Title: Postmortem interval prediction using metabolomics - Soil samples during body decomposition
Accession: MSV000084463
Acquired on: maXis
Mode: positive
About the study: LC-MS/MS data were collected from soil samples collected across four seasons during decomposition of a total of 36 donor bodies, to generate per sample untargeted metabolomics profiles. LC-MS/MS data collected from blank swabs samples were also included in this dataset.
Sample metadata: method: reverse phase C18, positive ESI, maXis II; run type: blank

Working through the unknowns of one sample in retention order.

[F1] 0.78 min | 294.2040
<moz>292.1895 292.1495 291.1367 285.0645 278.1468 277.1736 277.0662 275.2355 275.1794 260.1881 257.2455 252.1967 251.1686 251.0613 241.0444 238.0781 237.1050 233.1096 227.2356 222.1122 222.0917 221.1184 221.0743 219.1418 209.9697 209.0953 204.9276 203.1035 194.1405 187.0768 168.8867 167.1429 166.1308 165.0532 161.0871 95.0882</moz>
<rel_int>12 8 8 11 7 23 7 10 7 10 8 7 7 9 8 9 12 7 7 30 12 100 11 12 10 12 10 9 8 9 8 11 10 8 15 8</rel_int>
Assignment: Likely formula C17H27NO3 ([M+H]+, ion C17H28NO3+).

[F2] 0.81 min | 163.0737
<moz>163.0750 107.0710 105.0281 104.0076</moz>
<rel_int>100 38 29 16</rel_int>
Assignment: The ion is C10H11O2+. A better scan would help confirm this.

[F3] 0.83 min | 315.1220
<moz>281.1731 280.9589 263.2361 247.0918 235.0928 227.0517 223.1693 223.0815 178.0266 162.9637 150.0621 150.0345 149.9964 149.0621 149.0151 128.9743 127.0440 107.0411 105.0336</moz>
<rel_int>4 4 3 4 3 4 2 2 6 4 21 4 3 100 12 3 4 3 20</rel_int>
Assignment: The ion is C18H19O5+. A better scan would help confirm this. Much of the strong signal is not assigned to this ion.

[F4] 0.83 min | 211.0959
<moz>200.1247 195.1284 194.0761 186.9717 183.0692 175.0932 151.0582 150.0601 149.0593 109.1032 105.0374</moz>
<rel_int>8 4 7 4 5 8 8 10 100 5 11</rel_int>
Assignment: [M+H]+ of C11H14O4, probably 2-(2-Hydroxyethoxy)ethyl benzoate, O=C(OCCOCCO)c1ccccc1. A better scan would help confirm this. Estimated probability 0.77.
Fragment ions: 149.0593: C9H9O2+ (piece *CCOC(=O)c1ccccc1)
Possible structures for C11H14O4 [M+H]+ (probability): 2-(2-Hydroxyethoxy)ethyl benzoate, O=C(OCCOCCO)c1ccccc1, p=0.77; none of these, p=0.23

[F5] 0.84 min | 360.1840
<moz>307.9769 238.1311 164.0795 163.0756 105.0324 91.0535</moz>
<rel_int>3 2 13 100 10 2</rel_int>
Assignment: Tentatively Di(propylene glycol) dibenzoate, CC(COCC(C)OC(=O)c1ccccc1)OC(=O)c1ccccc1 (C20H22O5, [M+NH4]+). Likely class: Benzene and substituted derivatives. Estimated probability 0.62.
Fragment ions: 105.0324: C7H5O+; 163.0756: C10H11O2+
Possible structures for C20H22O5 [M+NH4]+ (probability): Di(propylene glycol) dibenzoate, CC(COCC(C)OC(=O)c1ccccc1)OC(=O)c1ccccc1, p=0.62; 2-(2-benzoyloxypropoxy)propyl benzoate, CC(COC(=O)c1ccccc1)OCC(C)OC(=O)c1ccccc1, p=0.14; 2-(1-benzoyloxypropan-2-yloxy)propyl benzoate, CC(COC(=O)c1ccccc1)OC(C)COC(=O)c1ccccc1, p=0.06; 3-(3-benzoyloxypropoxy)propyl benzoate, O=C(OCCCOCCCOC(=O)c1ccccc1)c1ccccc1, p=0.04; none of these, p=0.14

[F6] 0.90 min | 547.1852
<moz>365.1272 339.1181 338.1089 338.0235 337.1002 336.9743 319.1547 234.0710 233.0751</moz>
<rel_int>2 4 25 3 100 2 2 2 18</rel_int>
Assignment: Ranked ion formulas (unconfirmed): C25H31N4O8S+, score 0.09.

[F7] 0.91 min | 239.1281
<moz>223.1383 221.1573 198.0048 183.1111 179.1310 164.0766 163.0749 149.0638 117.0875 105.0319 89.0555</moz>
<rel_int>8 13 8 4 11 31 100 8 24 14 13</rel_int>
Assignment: Likely formula C13H18O4 ([M+H]+, ion C13H19O4+). A better scan would help confirm this. Estimated probability 0.93.
Fragment ions: 105.0319: C7H5O+; 163.0749: C10H11O2+ (C3H8O2 lost)
Possible structures for C13H18O4 [M+H]+ (probability): 1-(2-hydroxypropoxy)propan-2-yl benzoate, CC(O)COCC(C)OC(=O)c1ccccc1, p=0.17; 1-(1-hydroxypropan-2-yloxy)propan-2-yl benzoate, CC(CO)OCC(C)OC(=O)c1ccccc1, p=0.08; 2-(2-hydroxypropoxy)propyl benzoate, CC(O)COC(C)COC(=O)c1ccccc1, p=0.08; 3-(3-hydroxypropoxy)propyl benzoate, O=C(OCCCOCCCO)c1ccccc1, p=0.05; 2-(1-hydroxypropan-2-yloxy)propyl benzoate, CC(CO)OC(C)COC(=O)c1ccccc1, p=0.04; none of these, p=0.58

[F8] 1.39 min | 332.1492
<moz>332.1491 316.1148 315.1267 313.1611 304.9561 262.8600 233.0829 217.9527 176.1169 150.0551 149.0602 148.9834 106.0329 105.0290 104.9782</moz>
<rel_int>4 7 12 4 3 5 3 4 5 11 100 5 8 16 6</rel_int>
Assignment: The ion is C18H22NO5+. A better scan would help confirm this. Estimated probability 0.96.
Fragment ions: 149.0602: C9H9O2+; 150.0551: C8H8NO2+; 316.1148: C17H18NO5+ (CH4 lost); 332.1491: C18H22NO5+ precursor
Possible structures for C18H18O5 [M+NH4]+ (probability): Diethylene glycol dibenzoate, O=C(OCCOCCOC(=O)c1ccccc1)c1ccccc1, p=0.30; none of these, p=0.70

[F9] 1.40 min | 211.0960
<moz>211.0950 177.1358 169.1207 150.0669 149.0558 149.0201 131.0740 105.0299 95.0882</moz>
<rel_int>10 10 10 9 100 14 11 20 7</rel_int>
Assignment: The ion is C11H15O4+. A better scan would help confirm this. Much of the strong signal is not assigned to this ion.

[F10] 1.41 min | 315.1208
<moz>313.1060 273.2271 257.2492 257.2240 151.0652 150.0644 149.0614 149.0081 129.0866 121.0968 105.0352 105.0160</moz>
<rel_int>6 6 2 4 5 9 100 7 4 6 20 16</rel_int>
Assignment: [M+H]+ of C18H18O5, probably Diethylene glycol dibenzoate, O=C(OCCOCCOC(=O)c1ccccc1)c1ccccc1. A better scan would help confirm this. Estimated probability 0.87.
Fragment ions: 105.0352: C7H5O+ benzoyl; 149.0614: C9H9O2+ (piece *CCOC(=O)c1ccccc1)
Possible structures for C18H18O5 [M+H]+ (probability): Diethylene glycol dibenzoate, O=C(OCCOCCOC(=O)c1ccccc1)c1ccccc1, p=0.87; none of these, p=0.13

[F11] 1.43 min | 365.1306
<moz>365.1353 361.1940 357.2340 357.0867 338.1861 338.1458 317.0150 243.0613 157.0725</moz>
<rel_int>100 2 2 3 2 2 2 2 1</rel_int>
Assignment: Best ion formula, uncertain: C20H22NaO5+. This ion alone may not settle the call.

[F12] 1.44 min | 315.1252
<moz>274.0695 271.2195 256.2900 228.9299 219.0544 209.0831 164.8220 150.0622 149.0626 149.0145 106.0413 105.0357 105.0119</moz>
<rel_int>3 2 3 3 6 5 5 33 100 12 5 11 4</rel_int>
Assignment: Best ion formula, uncertain: C18H19O5+. A better scan would help confirm this. Much of the strong signal is not assigned to this ion.

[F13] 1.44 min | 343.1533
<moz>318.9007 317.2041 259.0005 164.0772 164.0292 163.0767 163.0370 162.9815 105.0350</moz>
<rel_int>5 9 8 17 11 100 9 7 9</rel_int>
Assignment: [M+H]+ of C20H22O5, probably Di(propylene glycol) dibenzoate, CC(COCC(C)OC(=O)c1ccccc1)OC(=O)c1ccccc1. A better scan would help confirm this. Estimated probability 0.76.
Fragment ions: 105.0350: C7H5O+ benzoyl; 163.0370: C9H7O3+; 163.0767: C10H11O2+ (piece *CC(C)OC(=O)c1ccccc1)
Possible structures for C20H22O5 [M+H]+ (probability): Di(propylene glycol) dibenzoate, CC(COCC(C)OC(=O)c1ccccc1)OC(=O)c1ccccc1, p=0.76; 2-(2-benzoyloxypropoxy)propyl benzoate, CC(COC(=O)c1ccccc1)OCC(C)OC(=O)c1ccccc1, p=0.03; none of these, p=0.21

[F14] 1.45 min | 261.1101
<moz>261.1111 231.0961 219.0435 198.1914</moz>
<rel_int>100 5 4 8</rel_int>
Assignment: Best ion formula, uncertain: C13H18NaO4+. This ion alone may not settle the call.

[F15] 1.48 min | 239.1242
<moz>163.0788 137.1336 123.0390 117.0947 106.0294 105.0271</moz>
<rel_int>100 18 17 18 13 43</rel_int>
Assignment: Best ion formula, uncertain: C13H19O4+. A better scan would help confirm this. Much of the strong signal is not assigned to this ion.

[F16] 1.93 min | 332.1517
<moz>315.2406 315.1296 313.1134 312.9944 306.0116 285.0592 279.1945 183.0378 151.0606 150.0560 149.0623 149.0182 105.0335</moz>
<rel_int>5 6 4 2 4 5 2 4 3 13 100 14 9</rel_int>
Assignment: Best ion formula, uncertain: C18H22NO5+. A better scan would help confirm this. Much of the strong signal is not assigned to this ion.
